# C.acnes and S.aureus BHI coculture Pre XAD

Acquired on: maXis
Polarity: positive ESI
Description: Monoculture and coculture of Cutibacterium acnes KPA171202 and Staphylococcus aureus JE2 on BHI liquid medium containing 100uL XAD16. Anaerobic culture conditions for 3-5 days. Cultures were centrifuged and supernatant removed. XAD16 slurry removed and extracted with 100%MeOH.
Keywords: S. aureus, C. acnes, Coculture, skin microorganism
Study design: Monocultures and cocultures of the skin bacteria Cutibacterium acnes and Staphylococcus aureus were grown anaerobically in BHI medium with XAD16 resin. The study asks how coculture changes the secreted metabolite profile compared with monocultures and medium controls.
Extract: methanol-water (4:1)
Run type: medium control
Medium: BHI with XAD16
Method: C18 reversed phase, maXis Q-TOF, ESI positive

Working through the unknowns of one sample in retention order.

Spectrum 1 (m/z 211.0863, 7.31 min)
115.0569[42];123.0454[18];138.1282[23];139.0544[19];140.0486[35] C10H6N+;141.0726[17];142.0645[29];154.0711[19];155.1630[21];164.0187[20];165.1428[20];166.0656[27];167.0614[123];168.0653[34];169.0761[742] C11H9N2+;170.0776[135];183.1510[28];185.0691[165];192.0664[37];193.0751[584] C13H9N2+;194.0803[106];211.0861[999] C13H11N2O+ precursor
Assignment: Ion formula probably C13H11N2O+. This spectrum alone may not be enough to confirm it. Estimated probability 0.51.
Candidates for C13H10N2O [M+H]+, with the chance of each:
  0.13 1-acetyl beta carboline, CC(=O)c1nccc2c1[nH]c1ccccc12
  0.87 none of these

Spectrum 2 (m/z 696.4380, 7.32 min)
101.0597[135] C5H9O2+;116.0828[114];117.0914[165] C6H13O2+;127.0758[97] C7H11O2+;129.0899[174] C7H13O2+;133.0856[999] C6H13O3+;147.1017[317] C7H15O3+;153.1025[119];160.1097[114];173.0988[181];173.1143[159];177.1118[686] C8H17O4+;180.1062[147];187.1113[141] C13H15O+;191.1272[319] C9H19O4+;199.0939[203];205.1453[172] C13H19NO+•;221.1400[173] C13H19NO2+•;235.1537[170] C11H23O5+;279.1797[97] C13H27O6+;479.2850[106];567.3342[103]
Assignment: [M+NH4]+ of C30H62O16; a weak lead is HO-PEG15-OH, OCCOCCOCCOCCOCCOCCOCCOCCOCCOCCOCCOCCOCCOCCOCCO or something close to it. Estimated probability 0.51.
Candidates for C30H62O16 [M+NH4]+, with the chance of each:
  0.44 HO-PEG15-OH, OCCOCCOCCOCCOCCOCCOCCOCCOCCOCCOCCOCCOCCOCCOCCO
  0.56 none of these

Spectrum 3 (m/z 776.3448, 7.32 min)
129.0895[55];133.0855[82] C6H13O3+;136.0752[146] C8H10NO+;159.0771[246] C6H11N2O3+;177.1137[89] C9H13N4+;197.1263[57];203.1019[999] C8H15N2O4+;204.1059[69];225.1208[73];229.1523[42];244.1258[80];245.1134[55];294.1471[48];340.1497[111] C15H22N3O6+;365.1794[73] C16H29O9+;366.1685[137] C22H24NO4+;383.1918[204] C17H27N4O6+;384.1867[46];411.1882[530];412.1887[124];546.2510[67] C21H36N7O10+;574.2505[47] C27H36N5O9+
Assignment: Likely formula C35H49N7O13 ([M+H]+, ion C35H50N7O13+). Estimated probability 0.86.

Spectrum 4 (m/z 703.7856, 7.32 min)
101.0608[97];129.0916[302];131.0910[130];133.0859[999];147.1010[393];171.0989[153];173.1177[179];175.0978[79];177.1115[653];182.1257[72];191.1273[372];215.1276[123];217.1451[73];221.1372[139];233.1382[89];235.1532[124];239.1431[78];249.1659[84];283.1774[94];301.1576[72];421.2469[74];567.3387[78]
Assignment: Small ions: 147.1010 C7H15O3+, 133.0859 C6H13O3+.

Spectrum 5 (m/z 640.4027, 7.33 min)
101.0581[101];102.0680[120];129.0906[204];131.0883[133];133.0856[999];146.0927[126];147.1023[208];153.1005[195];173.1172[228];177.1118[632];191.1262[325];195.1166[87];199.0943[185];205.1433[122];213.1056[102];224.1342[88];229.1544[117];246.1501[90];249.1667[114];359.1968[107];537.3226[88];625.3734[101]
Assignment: Small ions: 173.1172 C9H17O3+, 133.0856 C6H13O3+, 129.0906 C7H13O2+.

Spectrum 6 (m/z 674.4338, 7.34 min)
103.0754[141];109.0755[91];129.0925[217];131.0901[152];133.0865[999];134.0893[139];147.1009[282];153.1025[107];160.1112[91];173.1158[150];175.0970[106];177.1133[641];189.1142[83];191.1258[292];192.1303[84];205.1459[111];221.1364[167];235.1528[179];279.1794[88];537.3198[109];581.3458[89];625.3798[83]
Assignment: Small ions: 147.1009 C7H15O3+, 109.0755 C6H9N2+, 103.0754 C5H11O2+.

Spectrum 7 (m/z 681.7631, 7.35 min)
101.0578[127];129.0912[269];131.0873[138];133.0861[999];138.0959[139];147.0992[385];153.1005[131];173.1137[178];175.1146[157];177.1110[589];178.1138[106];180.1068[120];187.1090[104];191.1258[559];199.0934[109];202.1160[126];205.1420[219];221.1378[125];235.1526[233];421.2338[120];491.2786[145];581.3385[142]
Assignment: Small ions: 133.0861 C6H13O3+, 129.0912 C7H13O2+.

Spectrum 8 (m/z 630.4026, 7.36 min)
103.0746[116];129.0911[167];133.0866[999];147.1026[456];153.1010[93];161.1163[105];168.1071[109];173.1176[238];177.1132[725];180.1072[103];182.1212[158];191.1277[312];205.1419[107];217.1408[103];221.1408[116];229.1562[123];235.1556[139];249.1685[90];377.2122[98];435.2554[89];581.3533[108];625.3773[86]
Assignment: Small ions: 129.0911 C7H13O2+.

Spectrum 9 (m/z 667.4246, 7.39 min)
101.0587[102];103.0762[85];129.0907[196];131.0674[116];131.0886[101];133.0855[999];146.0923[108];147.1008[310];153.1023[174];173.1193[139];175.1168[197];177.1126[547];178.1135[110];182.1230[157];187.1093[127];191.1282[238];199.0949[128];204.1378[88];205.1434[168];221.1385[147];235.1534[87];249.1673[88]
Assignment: Small ions: 153.1023 C8H13N2O+, 146.0923 C5H12N3O2+, 133.0855 C6H13O3+, 129.0907 C7H13O2+.

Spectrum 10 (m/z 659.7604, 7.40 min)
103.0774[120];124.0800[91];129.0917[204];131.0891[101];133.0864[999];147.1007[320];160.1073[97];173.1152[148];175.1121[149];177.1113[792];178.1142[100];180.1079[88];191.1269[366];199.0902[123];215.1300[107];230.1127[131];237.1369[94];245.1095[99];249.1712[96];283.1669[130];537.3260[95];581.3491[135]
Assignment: Small ions: 160.1073 C6H14N3O2+.

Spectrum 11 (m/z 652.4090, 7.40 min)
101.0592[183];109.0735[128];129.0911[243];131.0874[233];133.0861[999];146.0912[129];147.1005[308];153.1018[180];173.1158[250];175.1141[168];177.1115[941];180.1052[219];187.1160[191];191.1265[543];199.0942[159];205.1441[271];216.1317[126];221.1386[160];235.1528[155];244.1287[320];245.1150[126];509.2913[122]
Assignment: [M+NH4]+ of C28H58O15; a weak lead is HO-PEG14-OH, OCCOCCOCCOCCOCCOCCOCCOCCOCCOCCOCCOCCOCCOCCO or something close to it.

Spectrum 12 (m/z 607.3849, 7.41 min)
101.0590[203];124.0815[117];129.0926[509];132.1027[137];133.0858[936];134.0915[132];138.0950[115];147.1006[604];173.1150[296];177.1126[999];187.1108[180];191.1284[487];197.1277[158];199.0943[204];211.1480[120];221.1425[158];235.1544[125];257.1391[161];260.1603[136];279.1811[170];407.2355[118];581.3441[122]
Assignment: Small ions: 133.0858 C6H13O3+.

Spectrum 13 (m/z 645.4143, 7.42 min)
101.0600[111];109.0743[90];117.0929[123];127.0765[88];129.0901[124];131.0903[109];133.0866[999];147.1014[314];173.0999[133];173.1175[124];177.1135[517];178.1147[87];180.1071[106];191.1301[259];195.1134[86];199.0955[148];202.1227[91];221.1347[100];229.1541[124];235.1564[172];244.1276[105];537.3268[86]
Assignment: Small ions: 147.1014 C7H15O3+.

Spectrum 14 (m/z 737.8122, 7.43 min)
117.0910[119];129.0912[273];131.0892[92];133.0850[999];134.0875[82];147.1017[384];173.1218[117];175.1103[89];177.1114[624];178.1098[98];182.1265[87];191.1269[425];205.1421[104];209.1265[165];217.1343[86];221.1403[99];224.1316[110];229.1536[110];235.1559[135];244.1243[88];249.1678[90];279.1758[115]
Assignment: Small ions: 147.1017 C7H15O3+, 129.0912 C7H13O2+, 117.0910 C6H13O2+.

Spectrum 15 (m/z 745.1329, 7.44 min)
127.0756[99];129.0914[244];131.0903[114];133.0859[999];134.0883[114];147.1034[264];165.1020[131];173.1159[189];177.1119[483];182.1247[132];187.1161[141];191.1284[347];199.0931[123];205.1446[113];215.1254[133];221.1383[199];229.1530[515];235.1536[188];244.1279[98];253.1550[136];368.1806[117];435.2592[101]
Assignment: Small ions: 165.1020 C9H13N2O+, 133.0859 C6H13O3+, 127.0756 C7H11O2+.

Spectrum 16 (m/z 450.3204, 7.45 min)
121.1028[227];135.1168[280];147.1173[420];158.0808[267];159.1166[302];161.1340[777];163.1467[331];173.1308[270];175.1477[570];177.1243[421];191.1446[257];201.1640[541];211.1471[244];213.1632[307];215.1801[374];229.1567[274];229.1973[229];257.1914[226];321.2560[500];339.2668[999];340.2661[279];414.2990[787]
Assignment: Likely Glycoursodeoxycholic acid, CC(CCC(=O)NCC(=O)O)C1CCC2C3C(O)CC4CC(O)CCC4(C)C3CCC12C (C26H43NO5, [M+H]+).

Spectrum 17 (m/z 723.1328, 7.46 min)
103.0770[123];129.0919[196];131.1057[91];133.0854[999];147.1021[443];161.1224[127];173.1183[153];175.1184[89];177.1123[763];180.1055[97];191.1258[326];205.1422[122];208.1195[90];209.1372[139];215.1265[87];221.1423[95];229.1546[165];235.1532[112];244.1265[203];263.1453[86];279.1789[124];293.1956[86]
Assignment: Small ions: 133.0854 C6H13O3+.

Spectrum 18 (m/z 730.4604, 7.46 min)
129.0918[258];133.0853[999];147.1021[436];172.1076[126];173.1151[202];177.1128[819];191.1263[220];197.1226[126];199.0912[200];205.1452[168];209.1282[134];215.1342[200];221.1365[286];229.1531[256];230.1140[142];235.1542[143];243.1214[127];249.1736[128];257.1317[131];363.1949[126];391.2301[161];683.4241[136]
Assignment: Small ions: 172.1076 C7H14N3O2+, 133.0853 C6H13O3+.

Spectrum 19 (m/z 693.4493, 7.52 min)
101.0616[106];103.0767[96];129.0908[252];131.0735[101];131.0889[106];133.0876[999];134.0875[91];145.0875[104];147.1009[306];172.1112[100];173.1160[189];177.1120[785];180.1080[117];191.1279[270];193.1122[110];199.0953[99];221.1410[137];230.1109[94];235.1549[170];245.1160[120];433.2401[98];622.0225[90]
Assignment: Small ions: 147.1009 C7H15O3+, 129.0908 C7H13O2+.

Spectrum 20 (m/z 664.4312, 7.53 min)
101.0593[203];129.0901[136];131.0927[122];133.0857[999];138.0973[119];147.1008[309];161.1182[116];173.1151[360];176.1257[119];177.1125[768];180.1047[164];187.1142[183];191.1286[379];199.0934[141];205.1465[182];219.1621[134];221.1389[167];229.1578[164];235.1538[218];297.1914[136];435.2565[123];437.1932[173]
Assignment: Small ions: 147.1008 C7H15O3+, 133.0857 C6H13O3+, 101.0593 C5H9O2+.

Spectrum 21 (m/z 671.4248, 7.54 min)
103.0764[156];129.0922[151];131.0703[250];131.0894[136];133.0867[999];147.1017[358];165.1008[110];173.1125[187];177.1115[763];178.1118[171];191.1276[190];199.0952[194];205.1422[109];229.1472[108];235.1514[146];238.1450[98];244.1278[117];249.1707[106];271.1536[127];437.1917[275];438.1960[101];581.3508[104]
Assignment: Small ions: 147.1017 C7H15O3+, 131.0703 C6H11O3+.

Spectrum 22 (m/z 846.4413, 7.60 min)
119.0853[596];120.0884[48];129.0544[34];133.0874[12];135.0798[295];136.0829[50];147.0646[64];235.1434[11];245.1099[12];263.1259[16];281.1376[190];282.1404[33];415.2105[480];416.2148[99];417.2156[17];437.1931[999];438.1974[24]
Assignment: Small ions: 147.0646 C6H11O4+, 135.0798 C9H11O+, 119.0853 C9H11+.
